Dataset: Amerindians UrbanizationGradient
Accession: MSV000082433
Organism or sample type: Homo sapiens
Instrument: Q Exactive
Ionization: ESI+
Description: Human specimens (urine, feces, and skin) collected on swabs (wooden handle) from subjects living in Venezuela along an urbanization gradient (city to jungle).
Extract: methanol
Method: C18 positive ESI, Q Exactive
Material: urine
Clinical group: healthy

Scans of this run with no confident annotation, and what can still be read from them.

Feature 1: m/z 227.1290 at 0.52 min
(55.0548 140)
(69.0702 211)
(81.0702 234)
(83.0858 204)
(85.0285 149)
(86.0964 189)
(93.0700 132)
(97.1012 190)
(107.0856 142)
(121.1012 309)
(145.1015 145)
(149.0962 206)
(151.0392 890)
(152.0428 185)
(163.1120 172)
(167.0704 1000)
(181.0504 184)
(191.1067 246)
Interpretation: Mass differences fit CH2O2 + H2O to 163.1120, C6H10O4 to 81.0702. Fragments with one fitting formula: 163.1120 C11H15O+, 121.1012 C9H13+, 107.0856 C8H11+, 97.1012 C7H13+, 93.0700 C7H9+, 86.0964 C5H12N+, 85.0285 C4H5O2+, 83.0858 C6H11+, 81.0702 C6H9+, 69.0702 C5H9+, 55.0548 C4H7+. Often a marker: 86.0964 (leucine or isoleucine immonium); isomers are possible. Formula: undetermined. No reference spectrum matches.

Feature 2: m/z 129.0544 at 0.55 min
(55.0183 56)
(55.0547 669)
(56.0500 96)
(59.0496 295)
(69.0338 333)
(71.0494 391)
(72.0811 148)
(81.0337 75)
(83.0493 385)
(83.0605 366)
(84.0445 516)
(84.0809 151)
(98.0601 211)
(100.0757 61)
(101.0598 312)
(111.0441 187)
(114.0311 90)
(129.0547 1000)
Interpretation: Mass differences fit CO to 101.0598, CH2O2 to 83.0493, C2H4O2 to 69.0338, C2H2O3 to 55.0547. Fragments with one fitting formula: 84.0445 C4H6NO+, 83.0605 C4H7N2+, 83.0493 C5H7O+, 81.0337 C5H5O+, 71.0494 C4H7O+, 69.0338 C4H5O+, 59.0496 C3H7O+, 56.0500 C3H6N+, 55.0547 C4H7+, 55.0183 C3H3O+. Often a marker: 84.0445 (glutamate or glutamine fragment); isomers are possible. Formula: undetermined. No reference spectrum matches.

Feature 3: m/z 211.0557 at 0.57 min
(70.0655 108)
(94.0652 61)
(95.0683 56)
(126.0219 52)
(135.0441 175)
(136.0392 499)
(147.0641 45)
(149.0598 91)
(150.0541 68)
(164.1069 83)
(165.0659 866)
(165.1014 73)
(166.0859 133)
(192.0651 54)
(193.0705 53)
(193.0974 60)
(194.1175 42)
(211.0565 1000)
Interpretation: Fragments with one fitting formula: 70.0655 C4H8N+. Formula: undetermined. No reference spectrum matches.

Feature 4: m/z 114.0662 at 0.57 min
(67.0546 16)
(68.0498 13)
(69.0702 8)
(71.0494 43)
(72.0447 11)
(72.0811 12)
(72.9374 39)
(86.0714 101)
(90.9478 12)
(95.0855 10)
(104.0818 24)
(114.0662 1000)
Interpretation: Tentatively Creatinine, CN1CC(=O)NC1=N (C4H7N3O, [M+H]+).

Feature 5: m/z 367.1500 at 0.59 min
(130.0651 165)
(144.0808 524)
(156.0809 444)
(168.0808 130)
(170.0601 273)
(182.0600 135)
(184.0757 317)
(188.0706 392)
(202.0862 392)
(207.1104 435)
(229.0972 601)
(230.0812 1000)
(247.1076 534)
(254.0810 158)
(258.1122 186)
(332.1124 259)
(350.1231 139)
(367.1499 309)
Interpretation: Mass differences fit NH3 to 350.1231, H2O + NH3 to 332.1124. Candidate ion formulas, none certain: C17H23N2O7+, score 0.88. If right, neutral C17H22N2O7, [M+H]+. Assuming C17H23N2O7+: fragments: 350.1231 C17H20NO7+, 332.1124 C17H18NO6+, 258.1122 C15H16NO3+, 254.0810 C15H12NO3+, 247.1076 C13H15N2O3+, 230.0812 C13H12NO3+, 229.0972 C13H13N2O2+, 202.0862 C12H12NO2+, 188.0706 C11H10NO2+, 184.0757 C12H10NO+, 182.0600 C12H8NO+, 170.0601 C11H8NO+, 168.0808 C12H10N+, 156.0809 C11H10N+, 144.0808 C10H10N+, 130.0651 C9H8N+. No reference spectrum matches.

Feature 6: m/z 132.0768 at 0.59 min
(86.0965 200)
(87.0554 31)
(90.0550 1000) [C3H8NO2+ (loss of CH2N2)]
(104.0495 118)
(114.0664 25)
(132.0767 598) [C4H10N3O2+ (precursor)]
Interpretation: Likely Creatine, CN(CC(=O)O)C(=N)N (C4H9N3O2, [M+H]+). Likely class: Carboxylic acids and derivatives. (p = 0.72).
Chance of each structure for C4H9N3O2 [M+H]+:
Creatine, CN(CC(=O)O)C(=N)N, p=0.72
something else, p=0.28

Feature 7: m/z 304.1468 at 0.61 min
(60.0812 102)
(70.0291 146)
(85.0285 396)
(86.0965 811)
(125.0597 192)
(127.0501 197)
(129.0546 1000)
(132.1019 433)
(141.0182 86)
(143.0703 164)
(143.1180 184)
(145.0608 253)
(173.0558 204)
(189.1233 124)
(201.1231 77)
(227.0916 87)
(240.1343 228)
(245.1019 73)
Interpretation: Fragments with one fitting formula: 86.0965 C5H12N+, 85.0285 C4H5O2+, 70.0291 C3H4NO+, 60.0812 C3H10N+. Often a marker: 86.0965 (leucine or isoleucine immonium), 85.0285 (the acylcarnitine marker); isomers are possible. Formula: undetermined. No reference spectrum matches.

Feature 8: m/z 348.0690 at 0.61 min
(86.0965 39)
(126.0914 38)
(132.0444 20)
(147.0475 115)
(164.0740 51)
(172.0369 1000) [C8H7NNaO2+]
(173.0406 37)
(185.1285 75)
(199.0212 41) [C6H8NaO6+]
(201.1234 50)
(348.0692 273) [C14H15NNaO8+ (precursor)]
Interpretation: Ion C14H15NNaO8+, likely [M+Na]+ of C14H15NO8; structure open. Likely class: Organooxygen compounds. (p = 0.85)

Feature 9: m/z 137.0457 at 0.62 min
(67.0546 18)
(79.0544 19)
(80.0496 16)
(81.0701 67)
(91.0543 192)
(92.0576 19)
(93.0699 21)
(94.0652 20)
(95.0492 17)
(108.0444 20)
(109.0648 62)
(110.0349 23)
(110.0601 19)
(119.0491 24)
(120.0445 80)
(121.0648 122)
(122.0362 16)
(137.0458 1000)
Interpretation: Ion formula C5H5N4O+; adduct and structure open. Possibly formed in the source.

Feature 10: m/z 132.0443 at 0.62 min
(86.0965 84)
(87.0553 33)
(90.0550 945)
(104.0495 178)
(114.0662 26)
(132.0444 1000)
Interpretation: Ion formula C8H6NO+; adduct and structure open. This ion alone may not settle the call.

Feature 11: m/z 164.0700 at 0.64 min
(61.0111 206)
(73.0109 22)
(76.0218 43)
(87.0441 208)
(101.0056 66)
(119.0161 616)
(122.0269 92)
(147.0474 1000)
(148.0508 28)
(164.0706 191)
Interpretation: Ion formula C9H10NO2+; adduct and structure open. A better scan would help confirm this.

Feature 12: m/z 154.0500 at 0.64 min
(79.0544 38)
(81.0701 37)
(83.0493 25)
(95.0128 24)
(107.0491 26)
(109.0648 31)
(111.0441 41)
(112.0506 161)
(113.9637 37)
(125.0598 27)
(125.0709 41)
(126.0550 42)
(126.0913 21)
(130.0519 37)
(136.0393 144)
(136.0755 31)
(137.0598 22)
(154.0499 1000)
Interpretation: Ion C7H8NO3+, likely [M+H]+ of C7H7NO3; structure open.

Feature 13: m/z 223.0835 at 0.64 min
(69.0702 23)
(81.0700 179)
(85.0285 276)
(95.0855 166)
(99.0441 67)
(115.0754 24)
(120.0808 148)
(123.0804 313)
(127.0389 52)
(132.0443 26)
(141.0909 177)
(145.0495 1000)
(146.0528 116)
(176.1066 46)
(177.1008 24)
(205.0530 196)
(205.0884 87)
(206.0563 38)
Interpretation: Tentative composition C8H16NO4S+. The selected precursor is its M+1 isotope peak. (p = 0.75)

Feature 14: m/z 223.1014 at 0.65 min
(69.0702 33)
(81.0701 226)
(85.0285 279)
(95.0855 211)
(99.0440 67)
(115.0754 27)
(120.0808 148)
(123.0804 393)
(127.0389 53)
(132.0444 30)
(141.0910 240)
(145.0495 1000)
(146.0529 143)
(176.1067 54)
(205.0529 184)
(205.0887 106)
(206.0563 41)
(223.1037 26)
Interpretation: Fragments with one fitting formula: 120.0808 C8H10N+, 95.0855 C7H11+, 81.0701 C6H9+. Formula: undetermined. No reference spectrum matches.

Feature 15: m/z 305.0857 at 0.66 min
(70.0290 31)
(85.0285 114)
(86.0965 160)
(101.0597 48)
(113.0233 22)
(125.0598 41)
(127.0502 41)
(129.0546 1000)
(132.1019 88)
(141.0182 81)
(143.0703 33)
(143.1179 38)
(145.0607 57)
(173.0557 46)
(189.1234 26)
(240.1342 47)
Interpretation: Mass differences fit C6H8O6 to 129.0546. Fragments with one fitting formula: 145.0607 C5H9N2O3+, 86.0965 C5H12N+, 85.0285 C4H5O2+. Often a marker: 86.0965 (leucine or isoleucine immonium); isomers are possible. Formula: undetermined. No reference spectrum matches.

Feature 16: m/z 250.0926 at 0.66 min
(136.0618 1000) [C5H6N5+]
(137.0458 111) [C5H5N4O+]
(250.0932 157) [C10H12N5O3+ (precursor)]
Interpretation: Ion C10H12N5O3+, likely [M+H]+ of C10H11N5O3; structure open. (p = 0.85).
Chance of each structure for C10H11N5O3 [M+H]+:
Nc1ncnc2c1ncn2C1OC(CO)C=C1O, p=0.10
Nc1ncnc2c1ncn2C1C=C(O)C(CO)O1 (in silico), p=0.06
Nc1ncnc2c1ncn2C1OC(CO)C2OC21, p=0.03
something else, p=0.81

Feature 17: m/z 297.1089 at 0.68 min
(60.0813 65) [C3H10N+]
(70.0291 225) [C3H4NO+]
(74.0239 54) [C2H4NO2+]
(85.0286 520) [C4H5O2+]
(86.0319 42)
(100.0757 1000) [C5H10NO+]
(107.0491 74) [C7H7O+]
(114.0663 232)
(123.0440 47) [C7H7O2+]
(136.0758 503) [C8H10NO+]
(147.0441 37)
(165.0548 268) [C9H9O3+]
(166.0723 72)
(169.1337 548)
(182.0812 229) [C9H12NO3+]
(237.0754 42) [C12H13O5+ (loss of CH4N2O)]
(251.1027 304) [C12H15N2O4+ (loss of CH2O2)]
(297.1063 96) [C13H17N2O6+ (precursor)]
Interpretation: Tentative composition C13H17N2O6+. A better scan would help confirm this. (p = 0.69).
Chance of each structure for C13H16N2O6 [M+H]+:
NC(CC(=O)NC(Cc1ccc(O)cc1)C(=O)O)C(=O)O, p=0.38
Aspartyltyrosine, NC(CC(=O)O)C(=O)NC(Cc1ccc(O)cc1)C(=O)O, p=0.06
something else, p=0.56

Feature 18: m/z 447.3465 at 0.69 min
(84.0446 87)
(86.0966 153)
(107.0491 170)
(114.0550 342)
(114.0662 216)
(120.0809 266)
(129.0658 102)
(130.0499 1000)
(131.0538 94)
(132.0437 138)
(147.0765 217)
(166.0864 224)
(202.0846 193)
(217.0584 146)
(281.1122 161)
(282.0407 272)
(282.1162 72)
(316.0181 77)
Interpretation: Fragments with one fitting formula: 147.0765 C5H11N2O3+, 130.0499 C5H8NO3+, 129.0658 C5H9N2O2+, 120.0809 C8H10N+, 114.0550 C5H8NO2+, 86.0966 C5H12N+, 84.0446 C4H6NO+. Often a marker: 120.0809 (phenylalanine immonium), 86.0966 (leucine or isoleucine immonium); isomers are possible. Formula: undetermined. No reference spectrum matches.

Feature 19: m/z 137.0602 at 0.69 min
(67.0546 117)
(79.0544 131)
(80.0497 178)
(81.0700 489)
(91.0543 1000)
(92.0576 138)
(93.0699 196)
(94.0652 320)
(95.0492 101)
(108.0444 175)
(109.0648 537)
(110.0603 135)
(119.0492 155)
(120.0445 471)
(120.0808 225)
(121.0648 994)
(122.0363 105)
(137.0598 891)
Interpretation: Mass differences fit H2O to 119.0492, CO to 109.0648, CO2 to 93.0699, CH2O2 to 91.0543. Candidate ion formulas, none certain: C8H9O2+, score 0.82. If right, neutral C8H8O2, [M+H]+. Assuming C8H9O2+: fragment formulas: 119.0492 C8H7O+, 109.0648 C7H9O+, 95.0492 C6H7O+, 93.0699 C7H9+, 91.0543 C7H7+, 81.0700 C6H9+, 79.0544 C6H7+, 67.0546 C5H7+. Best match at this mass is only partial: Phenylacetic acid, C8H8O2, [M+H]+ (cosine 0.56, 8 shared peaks).

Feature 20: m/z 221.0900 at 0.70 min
(85.0285 86) [C4H5O2+]
(85.0649 64) [C5H9O+]
(90.0550 777) [C3H8NO2+]
(105.0335 63) [C7H5O+]
(116.0342 135) [C4H6NO3+]
(124.0757 96) [C7H10NO+ (loss of C4H3NO2)]
(130.0651 176) [C9H8N+ (loss of C2H5NO3)]
(132.0443 85) [C8H6NO+ (loss of C3H7NO2)]
(145.0496 240)
(152.0708 61) [C8H10NO2+ (loss of C3H3NO)]
(157.0764 101) [C10H9N2+ (loss of CH2O2 + H2O)]
(158.0601 330) [C10H8NO+ (loss of CH5NO2)]
(175.0867 1000) [C10H11N2O+ (loss of CH2O2)]
(184.0968 175)
(202.1075 212)
(204.0657 118) [C11H10NO3+ (loss of NH3)]
(205.0527 66)
(221.0926 245) [C11H13N2O3+ (precursor)]
Interpretation: Ion C11H13N2O3+, likely [M+H]+ of C11H12N2O3; structure open. (p = 0.84)

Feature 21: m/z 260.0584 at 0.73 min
(58.0656 24)
(59.0734 22)
(76.0759 658) [C3H10NO+]
(84.0445 25)
(85.0285 31)
(86.0965 72)
(98.0601 86) [C5H8NO+]
(121.0648 1000) [C8H9O+]
(122.0680 38)
(130.0498 23)
(132.1019 42)
(138.0913 264) [C8H12NO+]
(171.0110 21)
(180.1019 441) [C10H14NO2+ from *Oc1ccc(CCNC(C)=O)cc1]
(181.1053 22)
(201.0215 187) [C8H9O4S+ from *CCc1ccc(OS(=O)(=O)O)cc1]
(218.0483 181) [C8H12NO4S+ (loss of C2H2O)]
(260.0584 340) [C10H14NO5S+ (precursor)]
Interpretation: Likely [4-(2-acetamidoethyl)phenyl] hydrogen sulfate, CC(=O)NCCc1ccc(OS(=O)(=O)O)cc1 (C10H13NO5S, [M+H]+). Likely class: Organic sulfuric acids and derivatives. (p = 0.72).
Chance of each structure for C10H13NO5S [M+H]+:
[4-(2-acetamidoethyl)phenyl] hydrogen sulfate, CC(=O)NCCc1ccc(OS(=O)(=O)O)cc1, p=0.72
something else, p=0.28

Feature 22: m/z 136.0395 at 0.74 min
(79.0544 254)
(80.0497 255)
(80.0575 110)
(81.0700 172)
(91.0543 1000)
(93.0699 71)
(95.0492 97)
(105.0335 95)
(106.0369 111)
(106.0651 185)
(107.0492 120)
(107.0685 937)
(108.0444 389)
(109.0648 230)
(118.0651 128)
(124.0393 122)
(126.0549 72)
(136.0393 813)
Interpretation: Ion formula C7H6NO2+; adduct and structure open.

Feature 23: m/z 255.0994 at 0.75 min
(80.0497 24)
(81.0337 55) [C5H5O+]
(84.0445 157)
(84.0809 42)
(95.0491 28)
(105.0335 677) [C7H5O+]
(109.0284 208) [C6H5O2+]
(126.0550 77)
(129.0657 30)
(130.0499 423)
(150.0914 49)
(177.0546 113) [C10H9O3+ (loss of C6H6)]
(194.0726 52)
(195.1129 49)
(209.0961 1000) [C15H13O+ (loss of CH2O2)]
(210.0993 70)
(213.1235 25)
(255.1014 146) [C16H15O3+ (precursor)]
Interpretation: Ion C16H15O3+, likely [M+H]+ of C16H14O3; structure open. (p = 0.80)

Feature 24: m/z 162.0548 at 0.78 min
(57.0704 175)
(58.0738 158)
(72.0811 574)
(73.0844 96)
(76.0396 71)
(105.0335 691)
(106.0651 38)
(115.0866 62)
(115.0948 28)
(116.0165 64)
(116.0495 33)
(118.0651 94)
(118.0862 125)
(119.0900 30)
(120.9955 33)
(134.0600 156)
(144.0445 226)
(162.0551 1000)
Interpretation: Ion formula C9H8NO2+; adduct and structure open.

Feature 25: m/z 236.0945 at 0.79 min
(55.0548 145) [C4H7+]
(79.0545 291) [C6H7+]
(84.0446 200) [C4H6NO+]
(88.0394 161) [C3H6NO2+]
(95.0491 141) [C6H7O+]
(105.0004 163) [C3H5O2S+]
(107.0492 1000) [C7H7O+]
(108.0524 178)
(122.0270 324) [C3H8NO2S+]
(130.0499 641) [C5H8NO3+]
(131.0526 347) [C6H11OS+]
(135.0441 774) [C8H7O2+]
(153.0547 336) [C8H9O3+ (loss of CH9NOS)]
(162.0223 151) [C5H8NO3S+ (loss of C4H10O)]
(164.0374 150) [C5H10NO3S+ (loss of C4H8O)]
(177.0582 306) [C7H13O3S+ (loss of C2H5NO)]
(194.0842 138) [C7H16NO3S+ (loss of C2H2O)]
(214.0453 183)
Interpretation: Ion C9H18NO4S+, likely [M+H]+ of C9H17NO4S; structure open. Likely class: Carboxylic acids and derivatives. A better scan would help confirm this. (p = 0.87)
